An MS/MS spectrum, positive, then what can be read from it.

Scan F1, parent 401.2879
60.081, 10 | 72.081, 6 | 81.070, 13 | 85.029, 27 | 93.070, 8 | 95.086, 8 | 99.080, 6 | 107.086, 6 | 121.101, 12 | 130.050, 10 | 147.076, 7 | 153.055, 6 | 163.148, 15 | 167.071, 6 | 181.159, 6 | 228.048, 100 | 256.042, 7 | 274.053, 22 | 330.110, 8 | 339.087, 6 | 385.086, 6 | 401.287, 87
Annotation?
By mass alone: 163.148 C12H19+, 153.055 C8H9O3+, 147.076 C5H11N2O3+, 130.050 C5H8NO3+, 121.101 C9H13+, 107.086 C8H11+, 99.080 C6H11O+, 95.086 C7H11+, 93.070 C7H9+, 85.029 C4H5O2+, 81.070 C6H9+, 72.081 C4H10N+, 60.081 C3H10N+. Commonly read as 85.029 (the acylcarnitine marker), though other structures fit. No confident formula. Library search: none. It comes off at 3.3 min.

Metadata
Species: Mus musculus
Mass spectrometer: Q Exactive
Study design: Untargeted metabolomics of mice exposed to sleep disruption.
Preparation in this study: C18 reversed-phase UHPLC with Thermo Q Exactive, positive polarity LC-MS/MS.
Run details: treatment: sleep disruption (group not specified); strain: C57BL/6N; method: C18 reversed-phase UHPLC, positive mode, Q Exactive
Study: ONR MouseStudy
